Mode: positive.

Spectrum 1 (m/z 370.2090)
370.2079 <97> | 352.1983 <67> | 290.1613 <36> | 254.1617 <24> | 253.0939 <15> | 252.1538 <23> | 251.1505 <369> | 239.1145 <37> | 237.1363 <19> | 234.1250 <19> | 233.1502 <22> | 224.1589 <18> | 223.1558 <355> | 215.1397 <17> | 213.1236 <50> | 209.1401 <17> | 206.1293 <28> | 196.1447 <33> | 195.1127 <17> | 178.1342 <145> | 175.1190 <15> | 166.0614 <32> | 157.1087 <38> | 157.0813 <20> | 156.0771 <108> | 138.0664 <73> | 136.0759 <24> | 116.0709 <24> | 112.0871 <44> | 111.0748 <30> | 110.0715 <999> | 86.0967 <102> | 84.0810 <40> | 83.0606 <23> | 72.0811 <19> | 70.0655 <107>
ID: [M+H]+ of C16H27N5O5; a weak lead is CCC(C)C(NC(=O)C(N)Cc1cnc[nH]1)C(=O)NC(C(=O)O)C(C)O or something close to it. Eluted at 0.3 min.
Peak formulas, by exact mass: m/z 370.2079 C16H28N5O5+ precursor; m/z 352.1983 C16H26N5O4+ loss of H2O; m/z 251.1505 C12H19N4O2+; m/z 223.1558 C11H19N4O+; m/z 213.1236 C10H17N2O3+; m/z 178.1342 C10H16N3+; m/z 156.0771 C6H10N3O2+; m/z 138.0664 C6H8N3O+; m/z 112.0871 C5H10N3+; m/z 110.0715 C5H8N3+; m/z 86.0967 C5H12N+; m/z 70.0655 C4H8N+

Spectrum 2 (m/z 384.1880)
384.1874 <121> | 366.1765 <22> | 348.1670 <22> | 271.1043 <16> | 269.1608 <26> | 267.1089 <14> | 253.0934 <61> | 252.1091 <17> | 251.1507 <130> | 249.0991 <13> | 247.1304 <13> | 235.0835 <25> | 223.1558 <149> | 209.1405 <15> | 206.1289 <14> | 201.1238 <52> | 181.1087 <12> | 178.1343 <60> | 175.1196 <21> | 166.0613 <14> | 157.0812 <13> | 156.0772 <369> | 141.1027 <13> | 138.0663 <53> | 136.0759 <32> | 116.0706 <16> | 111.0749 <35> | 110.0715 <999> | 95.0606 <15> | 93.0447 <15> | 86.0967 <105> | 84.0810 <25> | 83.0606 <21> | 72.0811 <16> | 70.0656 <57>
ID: [M+H]+ of C16H25N5O6; a weak lead is CC(C)CC(NC(=O)C(Cc1cnc[nH]1)NC(=O)C(N)CC(=O)O)C(=O)O or something close to it. Likely class: Polypeptides. Eluted at 0.4 min.
Peak formulas, by exact mass: m/z 384.1874 C16H26N5O6+ precursor; m/z 253.0934 C10H13N4O4+; m/z 223.1558 C11H19N4O+; m/z 201.1238 C9H17N2O3+; m/z 178.1343 C10H16N3+; m/z 156.0772 C6H10N3O2+; m/z 138.0663 C6H8N3O+; m/z 110.0715 C5H8N3+; m/z 86.0967 C5H12N+; m/z 70.0656 C4H8N+

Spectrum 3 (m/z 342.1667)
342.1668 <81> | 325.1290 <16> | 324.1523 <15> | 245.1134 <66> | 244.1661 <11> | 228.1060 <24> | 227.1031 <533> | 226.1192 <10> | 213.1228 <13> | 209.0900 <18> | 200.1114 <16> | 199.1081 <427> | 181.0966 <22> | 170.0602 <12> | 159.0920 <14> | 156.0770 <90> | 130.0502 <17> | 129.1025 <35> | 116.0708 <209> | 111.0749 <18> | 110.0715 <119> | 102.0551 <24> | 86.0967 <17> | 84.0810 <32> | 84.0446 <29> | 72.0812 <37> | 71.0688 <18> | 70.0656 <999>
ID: Likely Pro-Glu-Pro, O=C(O)CCC(NC(=O)C1CCCN1)C(=O)N1CCCC1C(=O)O or a close isomer (C15H23N3O6, [M+H]+). Eluted at 0.4 min.
Peak formulas, by exact mass: m/z 342.1668 C15H24N3O6+ precursor; m/z 245.1134 C10H17N2O5+ loss of C5H7NO; m/z 227.1031 C10H15N2O4+; m/z 199.1081 C9H15N2O3+; m/z 156.0770 C6H10N3O2+; m/z 116.0708 C5H10NO2+; m/z 110.0715 C5H8N3+; m/z 70.0656 C4H8N+
Ranked candidates for C15H23N3O6 [M+H]+: Pro-Glu-Pro, O=C(O)CCC(NC(=O)C1CCCN1)C(=O)N1CCCC1C(=O)O, p=0.73; something else, p=0.27

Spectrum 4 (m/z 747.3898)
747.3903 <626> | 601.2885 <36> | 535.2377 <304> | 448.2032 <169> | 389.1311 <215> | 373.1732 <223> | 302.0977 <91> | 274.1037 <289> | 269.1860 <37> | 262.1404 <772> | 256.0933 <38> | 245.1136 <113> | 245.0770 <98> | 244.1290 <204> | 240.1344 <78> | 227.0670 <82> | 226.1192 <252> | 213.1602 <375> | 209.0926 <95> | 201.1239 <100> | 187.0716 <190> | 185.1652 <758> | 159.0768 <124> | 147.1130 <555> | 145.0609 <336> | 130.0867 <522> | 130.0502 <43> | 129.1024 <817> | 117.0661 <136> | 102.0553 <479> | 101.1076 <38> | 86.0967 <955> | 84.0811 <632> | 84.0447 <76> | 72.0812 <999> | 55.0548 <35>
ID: [M+H]+ of C31H54N8O13; a weak lead is CC(C)CC(NC(=O)C(N)C(C)C)C(=O)NC(CO)C(=O)NCC(=O)NC(CCC(=O)O)C(=O)NC(CC(=O)O)C(=O)NC(CCCCN)C(=O)O or something close to it. Eluted at 0.4 min.
Peak formulas, by exact mass: m/z 747.3903 C31H55N8O13+ precursor; m/z 274.1037 C10H16N3O6+; m/z 245.1136 C10H17N2O5+; m/z 245.0770 C9H13N2O6+; m/z 244.1290 C10H18N3O4+; m/z 240.1344 C11H18N3O3+; m/z 226.1192 C10H16N3O3+; m/z 213.1602 C11H21N2O2+; m/z 209.0926 C10H13N2O3+; m/z 201.1239 C9H17N2O3+; m/z 187.0716 C7H11N2O4+; m/z 185.1652 C10H21N2O+; m/z 159.0768 C6H11N2O3+; m/z 147.1130 C6H15N2O2+; m/z 145.0609 C5H9N2O3+; m/z 130.0867 C6H12NO2+; m/z 130.0502 C5H8NO3+; m/z 117.0661 C4H9N2O2+; m/z 102.0553 C4H8NO2+; m/z 86.0967 C5H12N+; m/z 84.0811 C5H10N+; m/z 84.0447 C4H6NO+; m/z 72.0812 C4H10N+
Ranked candidates for C31H54N8O13 [M+H]+: CC(C)CC(NC(=O)C(N)C(C)C)C(=O)NC(CO)C(=O)NCC(=O)NC(CCC(=O)O)C(=O)NC(CC(=O)O)C(=O)NC(CCCCN)C(=O)O, p=0.33; something else, p=0.67

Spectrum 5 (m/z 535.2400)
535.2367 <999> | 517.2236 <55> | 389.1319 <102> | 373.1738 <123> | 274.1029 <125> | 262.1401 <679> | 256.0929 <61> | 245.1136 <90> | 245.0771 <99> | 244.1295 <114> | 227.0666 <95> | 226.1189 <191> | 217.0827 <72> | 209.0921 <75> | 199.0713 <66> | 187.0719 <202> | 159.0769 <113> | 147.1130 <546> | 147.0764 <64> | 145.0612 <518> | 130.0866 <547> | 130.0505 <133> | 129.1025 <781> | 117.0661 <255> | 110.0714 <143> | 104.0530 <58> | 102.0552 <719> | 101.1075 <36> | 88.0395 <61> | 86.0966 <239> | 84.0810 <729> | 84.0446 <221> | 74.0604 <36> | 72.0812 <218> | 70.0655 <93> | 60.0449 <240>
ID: Small ions: 159.0769 C6H11N2O3+, 147.1130 C6H15N2O2+, 147.0764 C5H11N2O3+, 145.0612 C5H9N2O3+, 130.0866 C6H12NO2+, 130.0505 C5H8NO3+, 117.0661 C4H9N2O2+, 110.0714 C5H8N3+, 102.0552 C4H8NO2+, 88.0395 C3H6NO2+, 86.0966 C5H12N+, 84.0810 C5H10N+, 84.0446 C4H6NO+, 72.0812 C4H10N+, 70.0655 C4H8N+, 60.0449 C2H6NO+. Often a marker: 110.0714 (histidine immonium), 86.0966 (leucine or isoleucine immonium), 84.0810 (lysine or pipecolate immonium); isomers are possible. No formula scored well. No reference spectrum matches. Eluted at 0.4 min.

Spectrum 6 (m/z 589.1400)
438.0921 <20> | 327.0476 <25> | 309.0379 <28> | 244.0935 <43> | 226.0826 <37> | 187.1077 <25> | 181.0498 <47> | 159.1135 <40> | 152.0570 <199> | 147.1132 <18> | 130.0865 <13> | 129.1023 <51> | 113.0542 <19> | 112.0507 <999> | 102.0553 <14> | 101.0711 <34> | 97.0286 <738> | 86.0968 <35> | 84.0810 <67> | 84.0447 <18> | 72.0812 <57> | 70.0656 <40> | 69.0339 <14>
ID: [M+H]+ of C19H25N8O12P; a weak lead is Nc1ccn(C2OC(COP(=O)(O)OC3C(CO)OC(n4cnc5c(=O)[nH]c(N)nc54)C3O)C(O)C2O)c(=O)n1 or something close to it. Eluted at 0.4 min.
Peak formulas, by exact mass: m/z 159.1135 C7H15N2O2+; m/z 152.0570 C5H6N5O+; m/z 112.0507 C4H6N3O+; m/z 97.0286 C5H5O2+; m/z 84.0810 C5H10N+; m/z 72.0812 C4H10N+
Ranked candidates for C19H25N8O12P [M+H]+: Nc1ccn(C2OC(COP(=O)(O)OC3C(CO)OC(n4cnc5c(=O)[nH]c(N)nc54)C3O)C(O)C2O)c(=O)n1, p=0.16; Nc1ccn(C2OC(CO)C(OP(=O)(O)OCC3OC(n4cnc5c(=O)[nH]c(N)nc54)C(O)C3O)C2O)c(=O)n1, p=0.06; N=c1ccn(C2OC(CO)C(O)C2OP(=O)(O)OCC2OC(n3cnc4c(O)nc(=N)[nH]c43)C(O)C2O)c(O)n1, p=0.03; something else, p=0.75

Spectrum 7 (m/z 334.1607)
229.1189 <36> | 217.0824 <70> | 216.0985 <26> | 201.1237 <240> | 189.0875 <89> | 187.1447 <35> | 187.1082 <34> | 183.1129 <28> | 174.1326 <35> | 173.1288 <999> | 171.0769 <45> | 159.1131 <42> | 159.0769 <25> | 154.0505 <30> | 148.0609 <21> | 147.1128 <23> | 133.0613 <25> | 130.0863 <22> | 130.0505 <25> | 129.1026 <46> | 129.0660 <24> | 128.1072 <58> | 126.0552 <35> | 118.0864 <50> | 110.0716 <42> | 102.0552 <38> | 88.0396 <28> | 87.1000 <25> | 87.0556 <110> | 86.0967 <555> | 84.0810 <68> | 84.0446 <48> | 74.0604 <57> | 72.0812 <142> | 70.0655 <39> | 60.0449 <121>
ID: Likely formula C13H23N3O7 ([M+H]+, ion C13H24N3O7+). Likely class: Polypeptides. Eluted at 0.4 min.
Peak formulas, by exact mass: m/z 217.0824 C8H13N2O5+; m/z 201.1237 C9H17N2O3+; m/z 189.0875 C7H13N2O4+; m/z 173.1288 C8H17N2O2+; m/z 171.0769 C7H11N2O3+; m/z 159.1131 C7H15N2O2+; m/z 128.1072 C7H14NO+; m/z 118.0864 C5H12NO2+; m/z 110.0716 C5H8N3+; m/z 87.0556 C3H7N2O+; m/z 86.0967 C5H12N+; m/z 84.0810 C5H10N+; m/z 84.0446 C4H6NO+; m/z 74.0604 C3H8NO+; m/z 72.0812 C4H10N+; m/z 60.0449 C2H6NO+
Ranked candidates for C13H23N3O7 [M+H]+: Ser-Leu-Asp, CC(C)CC(NC(=O)C(N)CO)C(=O)NC(CC(=O)O)C(=O)O, p=0.11; Ser-Ile-Asp, CCC(C)C(NC(=O)C(N)CO)C(=O)NC(CC(=O)O)C(=O)O, p=0.03; something else, p=0.86

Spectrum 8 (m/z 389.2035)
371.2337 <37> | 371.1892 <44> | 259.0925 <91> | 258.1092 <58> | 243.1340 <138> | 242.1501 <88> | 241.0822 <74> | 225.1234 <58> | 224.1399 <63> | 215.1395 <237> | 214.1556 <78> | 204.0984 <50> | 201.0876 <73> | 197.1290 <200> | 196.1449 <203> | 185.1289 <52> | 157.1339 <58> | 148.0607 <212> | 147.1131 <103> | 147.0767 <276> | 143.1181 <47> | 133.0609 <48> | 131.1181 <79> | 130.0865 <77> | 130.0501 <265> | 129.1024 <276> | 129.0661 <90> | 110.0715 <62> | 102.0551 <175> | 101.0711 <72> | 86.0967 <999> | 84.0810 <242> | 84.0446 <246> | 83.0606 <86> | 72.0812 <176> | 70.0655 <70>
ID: Likely formula C16H28N4O7 ([M+H]+, ion C16H29N4O7+). A better scan would help confirm this. Eluted at 0.4 min.
Peak formulas, by exact mass: m/z 259.0925 C10H15N2O6+; m/z 258.1092 C10H16N3O5+; m/z 243.1340 C11H19N2O4+; m/z 242.1501 C11H20N3O3+; m/z 241.0822 C10H13N2O5+; m/z 225.1234 C11H17N2O3+; m/z 224.1399 C11H18N3O2+; m/z 215.1395 C10H19N2O3+; m/z 214.1556 C10H20N3O2+; m/z 204.0984 C7H14N3O4+; m/z 201.0876 C8H13N2O4+; m/z 197.1290 C10H17N2O2+; m/z 196.1449 C10H18N3O+; m/z 185.1289 C9H17N2O2+; m/z 157.1339 C8H17N2O+; m/z 148.0607 C5H10NO4+; m/z 147.1131 C6H15N2O2+; m/z 147.0767 C5H11N2O3+; m/z 143.1181 C7H15N2O+; m/z 133.0609 C4H9N2O3+; m/z 131.1181 C6H15N2O+; m/z 130.0865 C6H12NO2+; m/z 130.0501 C5H8NO3+; m/z 129.0661 C5H9N2O2+; m/z 110.0715 C5H8N3+; m/z 102.0551 C4H8NO2+; m/z 101.0711 C4H9N2O+; m/z 86.0967 C5H12N+; m/z 84.0810 C5H10N+; m/z 84.0446 C4H6NO+; m/z 83.0606 C4H7N2+; m/z 72.0812 C4H10N+; m/z 70.0655 C4H8N+
Ranked candidates for C16H28N4O7 [M+H]+: Ile-Gln-Glu, CCC(C)C(N)C(=O)NC(CCC(N)=O)C(=O)NC(CCC(=O)O)C(=O)O, p=0.05; Leu-Gln-Glu, CC(C)CC(N)C(=O)NC(CCC(N)=O)C(=O)NC(CCC(=O)O)C(=O)O, p=0.04; Ile-Glu-Gln, CCC(C)C(N)C(=O)NC(CCC(=O)O)C(=O)NC(CCC(N)=O)C(=O)O, p=0.03; something else, p=0.88

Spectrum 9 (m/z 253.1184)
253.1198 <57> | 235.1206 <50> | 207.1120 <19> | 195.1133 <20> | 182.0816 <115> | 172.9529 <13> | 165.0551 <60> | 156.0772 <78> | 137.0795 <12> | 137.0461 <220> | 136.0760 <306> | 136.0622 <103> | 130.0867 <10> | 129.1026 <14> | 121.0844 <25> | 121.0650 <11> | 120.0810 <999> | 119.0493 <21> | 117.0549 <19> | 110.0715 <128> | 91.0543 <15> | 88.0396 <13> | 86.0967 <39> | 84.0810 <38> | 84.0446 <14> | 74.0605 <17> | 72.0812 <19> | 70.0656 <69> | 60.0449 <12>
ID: [M+H]+ of C12H16N2O4; a weak lead is H-Phe-Ser-OH, NC(Cc1ccccc1)C(=O)NC(CO)C(=O)O or something close to it. Eluted at 0.4 min.
Peak formulas, by exact mass: m/z 253.1198 C12H17N2O4+ precursor; m/z 182.0816 C9H12NO3+ loss of C3H5NO; m/z 165.0551 C9H9O3+ loss of C3H8N2O; m/z 136.0760 C8H10NO+; m/z 70.0656 C4H8N+
Ranked candidates for C12H16N2O4 [M+H]+: H-Phe-Ser-OH, NC(Cc1ccccc1)C(=O)NC(CO)C(=O)O, p=0.40; CC(N)C(=O)NC(Cc1ccc(O)cc1)C(=O)O, p=0.07; something else, p=0.53

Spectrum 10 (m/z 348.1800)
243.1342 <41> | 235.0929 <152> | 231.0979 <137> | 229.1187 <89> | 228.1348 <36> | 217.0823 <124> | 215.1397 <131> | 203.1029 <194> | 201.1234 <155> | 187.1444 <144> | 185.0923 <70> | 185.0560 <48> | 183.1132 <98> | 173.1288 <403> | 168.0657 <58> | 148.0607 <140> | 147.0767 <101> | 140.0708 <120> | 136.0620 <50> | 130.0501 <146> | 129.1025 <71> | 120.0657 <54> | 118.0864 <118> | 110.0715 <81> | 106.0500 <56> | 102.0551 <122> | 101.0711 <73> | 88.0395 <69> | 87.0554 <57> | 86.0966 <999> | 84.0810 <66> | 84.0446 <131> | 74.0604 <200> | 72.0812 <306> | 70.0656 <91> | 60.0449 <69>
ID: Small ions: 147.0767 C5H11N2O3+, 130.0501 C5H8NO3+, 118.0864 C5H12NO2+, 110.0715 C5H8N3+, 106.0500 C3H8NO3+, 102.0551 C4H8NO2+, 101.0711 C4H9N2O+, 88.0395 C3H6NO2+, 87.0554 C3H7N2O+, 86.0966 C5H12N+, 84.0810 C5H10N+, 84.0446 C4H6NO+, 74.0604 C3H8NO+, 72.0812 C4H10N+, 70.0656 C4H8N+, 60.0449 C2H6NO+. Often a marker: 86.0966 (leucine or isoleucine immonium); isomers are possible. No formula scored well. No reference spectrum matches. Eluted at 0.4 min.

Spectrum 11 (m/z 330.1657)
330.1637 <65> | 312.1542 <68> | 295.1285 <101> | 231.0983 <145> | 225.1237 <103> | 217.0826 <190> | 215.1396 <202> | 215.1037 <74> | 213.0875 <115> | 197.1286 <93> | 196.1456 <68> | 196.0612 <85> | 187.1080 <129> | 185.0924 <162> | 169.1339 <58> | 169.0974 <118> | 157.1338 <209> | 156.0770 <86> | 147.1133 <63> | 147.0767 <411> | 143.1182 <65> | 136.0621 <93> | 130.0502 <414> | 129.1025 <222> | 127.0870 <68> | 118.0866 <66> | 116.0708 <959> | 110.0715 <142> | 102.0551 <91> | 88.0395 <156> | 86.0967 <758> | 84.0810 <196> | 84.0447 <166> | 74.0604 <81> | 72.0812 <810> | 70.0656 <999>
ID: Likely Val-Asp-Pro, CC(C)C(N)C(=O)NC(CC(=O)O)C(=O)N1CCCC1C(=O)O or a close isomer (C14H23N3O6, [M+H]+). Likely class: Carboxylic acids and derivatives. Eluted at 0.4 min.
Peak formulas, by exact mass: m/z 330.1637 C14H24N3O6+ precursor; m/z 295.1285 C14H19N2O5+ loss of H2O + NH3; m/z 231.0983 C9H15N2O5+ loss of C5H9NO; m/z 225.1237 C11H17N2O3+; m/z 217.0826 C8H13N2O5+; m/z 215.1396 C10H19N2O3+; m/z 215.1037 C9H15N2O4+; m/z 213.0875 C9H13N2O4+; m/z 197.1286 C10H17N2O2+; m/z 196.1456 C10H18N3O+; m/z 196.0612 C9H10NO4+; m/z 187.1080 C8H15N2O3+; m/z 185.0924 C8H13N2O3+; m/z 169.1339 C9H17N2O+; m/z 169.0974 C8H13N2O2+; m/z 157.1338 C8H17N2O+; m/z 156.0770 C6H10N3O2+; m/z 147.1133 C6H15N2O2+; m/z 147.0767 C5H11N2O3+; m/z 143.1182 C7H15N2O+; m/z 130.0502 C5H8NO3+; m/z 127.0870 C6H11N2O+; m/z 118.0866 C5H12NO2+; m/z 116.0708 C5H10NO2+; m/z 110.0715 C5H8N3+; m/z 102.0551 C4H8NO2+; m/z 88.0395 C3H6NO2+; m/z 86.0967 C5H12N+; m/z 84.0810 C5H10N+; m/z 84.0447 C4H6NO+; m/z 74.0604 C3H8NO+; m/z 72.0812 C4H10N+; m/z 70.0656 C4H8N+
Ranked candidates for C14H23N3O6 [M+H]+: Val-Asp-Pro, CC(C)C(N)C(=O)NC(CC(=O)O)C(=O)N1CCCC1C(=O)O, p=0.71; something else, p=0.29

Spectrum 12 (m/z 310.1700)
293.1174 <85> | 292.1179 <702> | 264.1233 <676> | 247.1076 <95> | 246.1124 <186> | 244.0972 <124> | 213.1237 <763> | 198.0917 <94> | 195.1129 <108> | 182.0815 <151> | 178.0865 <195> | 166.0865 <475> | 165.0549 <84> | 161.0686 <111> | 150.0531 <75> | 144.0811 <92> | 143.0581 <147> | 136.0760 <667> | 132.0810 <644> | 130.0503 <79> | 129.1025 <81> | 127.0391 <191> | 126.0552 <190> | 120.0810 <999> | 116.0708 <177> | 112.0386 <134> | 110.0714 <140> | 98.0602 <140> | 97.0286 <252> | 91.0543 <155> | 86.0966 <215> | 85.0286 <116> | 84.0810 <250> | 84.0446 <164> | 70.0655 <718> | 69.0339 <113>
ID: Tentative composition C12H25N2O7+. What was isolated is the M+1 isotope of that ion. Eluted at 0.4 min.

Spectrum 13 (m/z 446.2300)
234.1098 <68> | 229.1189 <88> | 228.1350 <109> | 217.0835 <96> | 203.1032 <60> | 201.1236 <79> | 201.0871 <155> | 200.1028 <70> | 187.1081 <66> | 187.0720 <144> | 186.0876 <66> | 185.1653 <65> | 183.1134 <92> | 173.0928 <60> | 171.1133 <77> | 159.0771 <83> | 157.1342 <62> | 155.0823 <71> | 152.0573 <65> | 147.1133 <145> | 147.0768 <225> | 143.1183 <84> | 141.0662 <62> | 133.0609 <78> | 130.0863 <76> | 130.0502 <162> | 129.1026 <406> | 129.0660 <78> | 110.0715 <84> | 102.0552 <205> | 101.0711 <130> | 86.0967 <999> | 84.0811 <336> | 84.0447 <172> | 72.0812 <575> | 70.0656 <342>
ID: Small ions: 171.1133 C8H15N2O2+, 159.0771 C6H11N2O3+, 157.1342 C8H17N2O+, 147.1133 C6H15N2O2+, 147.0768 C5H11N2O3+, 143.1183 C7H15N2O+, 141.0662 C6H9N2O2+, 130.0502 C5H8NO3+, 129.0660 C5H9N2O2+, 110.0715 C5H8N3+, 102.0552 C4H8NO2+, 101.0711 C4H9N2O+, 86.0967 C5H12N+, 84.0811 C5H10N+, 84.0447 C4H6NO+, 72.0812 C4H10N+, 70.0656 C4H8N+. Often a marker: 86.0967 (leucine or isoleucine immonium), 84.0811 (lysine or pipecolate immonium), 84.0447 (glutamate or glutamine fragment); isomers are possible. Ranked ion formulas (unconfirmed): C23H32N3O6+ (100% of fragment height). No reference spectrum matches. Eluted at 0.4 min.

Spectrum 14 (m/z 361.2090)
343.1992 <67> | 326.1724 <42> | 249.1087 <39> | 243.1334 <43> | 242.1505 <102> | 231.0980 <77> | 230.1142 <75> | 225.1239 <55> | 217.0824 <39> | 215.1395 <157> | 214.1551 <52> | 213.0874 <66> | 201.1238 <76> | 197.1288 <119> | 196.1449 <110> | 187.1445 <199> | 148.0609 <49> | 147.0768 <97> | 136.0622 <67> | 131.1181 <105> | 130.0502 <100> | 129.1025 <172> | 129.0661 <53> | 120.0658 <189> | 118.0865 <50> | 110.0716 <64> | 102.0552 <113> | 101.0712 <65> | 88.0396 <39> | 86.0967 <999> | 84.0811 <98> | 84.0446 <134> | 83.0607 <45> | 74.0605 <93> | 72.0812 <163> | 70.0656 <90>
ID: [M+H]+ of C15H28N4O6; a weak lead is Leu-Gln-Thr, CC(C)CC(N)C(=O)NC(CCC(N)=O)C(=O)NC(C(=O)O)C(C)O or something close to it. Eluted at 0.4 min.
Peak formulas, by exact mass: m/z 343.1992 C15H27N4O5+ loss of H2O; m/z 326.1724 C15H24N3O5+ loss of H2O + NH3; m/z 243.1334 C11H19N2O4+; m/z 242.1505 C11H20N3O3+; m/z 231.0980 C9H15N2O5+; m/z 230.1142 C9H16N3O4+; m/z 225.1239 C11H17N2O3+; m/z 215.1395 C10H19N2O3+; m/z 214.1551 C10H20N3O2+; m/z 213.0874 C9H13N2O4+; m/z 201.1238 C9H17N2O3+; m/z 197.1288 C10H17N2O2+; m/z 196.1449 C10H18N3O+; m/z 187.1445 C9H19N2O2+; m/z 148.0609 C5H10NO4+; m/z 147.0768 C5H11N2O3+; m/z 131.1181 C6H15N2O+; m/z 130.0502 C5H8NO3+; m/z 129.0661 C5H9N2O2+; m/z 118.0865 C5H12NO2+; m/z 110.0716 C5H8N3+; m/z 102.0552 C4H8NO2+; m/z 101.0712 C4H9N2O+; m/z 86.0967 C5H12N+; m/z 84.0811 C5H10N+; m/z 84.0446 C4H6NO+; m/z 83.0607 C4H7N2+; m/z 74.0605 C3H8NO+; m/z 72.0812 C4H10N+; m/z 70.0656 C4H8N+
Ranked candidates for C15H28N4O6 [M+H]+: Leu-Gln-Thr, CC(C)CC(N)C(=O)NC(CCC(N)=O)C(=O)NC(C(=O)O)C(C)O, p=0.33; Leu-Thr-Gln, CC(C)CC(N)C(=O)NC(C(=O)NC(CCC(N)=O)C(=O)O)C(C)O, p=0.05; Ile-Gln-Thr, CCC(C)C(N)C(=O)NC(CCC(N)=O)C(=O)NC(C(=O)O)C(C)O, p=0.05; something else, p=0.57

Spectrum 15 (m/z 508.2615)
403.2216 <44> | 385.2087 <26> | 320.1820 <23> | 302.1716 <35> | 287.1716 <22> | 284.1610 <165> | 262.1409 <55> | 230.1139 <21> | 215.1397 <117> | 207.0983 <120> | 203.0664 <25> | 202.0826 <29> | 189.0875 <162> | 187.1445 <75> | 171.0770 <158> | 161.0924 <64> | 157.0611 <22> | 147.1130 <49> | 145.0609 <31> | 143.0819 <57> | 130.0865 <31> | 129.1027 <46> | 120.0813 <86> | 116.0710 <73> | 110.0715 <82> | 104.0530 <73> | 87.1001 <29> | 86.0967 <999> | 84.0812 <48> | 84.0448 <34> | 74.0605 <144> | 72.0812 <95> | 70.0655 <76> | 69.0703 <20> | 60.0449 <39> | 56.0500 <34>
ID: Likely formula C20H37N5O10 ([M+H]+, ion C20H38N5O10+). Eluted at 0.5 min.
Peak formulas, by exact mass: m/z 284.1610 C13H22N3O4+; m/z 262.1409 C10H20N3O5+; m/z 215.1397 C10H19N2O3+; m/z 207.0983 C7H15N2O5+; m/z 189.0875 C7H13N2O4+; m/z 187.1445 C9H19N2O2+; m/z 171.0770 C7H11N2O3+; m/z 161.0924 C6H13N2O3+; m/z 147.1130 C6H15N2O2+; m/z 143.0819 C6H11N2O2+; m/z 116.0710 C5H10NO2+; m/z 110.0715 C5H8N3+; m/z 86.0967 C5H12N+; m/z 84.0812 C5H10N+; m/z 74.0605 C3H8NO+; m/z 72.0812 C4H10N+; m/z 70.0655 C4H8N+

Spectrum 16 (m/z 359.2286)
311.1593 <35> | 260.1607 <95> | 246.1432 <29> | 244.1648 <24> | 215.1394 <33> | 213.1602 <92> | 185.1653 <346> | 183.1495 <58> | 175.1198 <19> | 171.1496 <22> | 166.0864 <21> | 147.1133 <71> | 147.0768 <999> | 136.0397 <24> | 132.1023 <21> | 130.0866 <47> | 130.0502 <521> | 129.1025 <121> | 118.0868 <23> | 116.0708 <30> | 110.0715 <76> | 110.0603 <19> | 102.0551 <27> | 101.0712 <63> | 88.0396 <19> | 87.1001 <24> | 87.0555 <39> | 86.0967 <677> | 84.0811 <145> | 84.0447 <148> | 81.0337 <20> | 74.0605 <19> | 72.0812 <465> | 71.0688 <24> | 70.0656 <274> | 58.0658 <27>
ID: [M+H]+ of C16H30N4O5; a weak lead is Leu-Val-Gln, CC(C)CC(N)C(=O)NC(C(=O)NC(CCC(N)=O)C(=O)O)C(C)C or something close to it. Eluted at 0.5 min.
Peak formulas, by exact mass: m/z 260.1607 C11H22N3O4+ loss of C5H9NO; m/z 213.1602 C11H21N2O2+; m/z 185.1653 C10H21N2O+; m/z 183.1495 C10H19N2O+; m/z 147.1133 C6H15N2O2+; m/z 147.0768 C5H11N2O3+; m/z 130.0866 C6H12NO2+; m/z 130.0502 C5H8NO3+; m/z 110.0715 C5H8N3+; m/z 101.0712 C4H9N2O+; m/z 86.0967 C5H12N+; m/z 84.0811 C5H10N+; m/z 84.0447 C4H6NO+; m/z 72.0812 C4H10N+; m/z 70.0656 C4H8N+

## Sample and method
Organism: Mus musculus
Acquired on: Q Exactive
Study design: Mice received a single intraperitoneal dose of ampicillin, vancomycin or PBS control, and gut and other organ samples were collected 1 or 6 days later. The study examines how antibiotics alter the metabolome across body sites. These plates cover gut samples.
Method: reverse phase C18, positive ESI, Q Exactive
Material: colon
Extract: methanol-water (1:1)
Data set: ABX 3D Mouse Plates 1-16
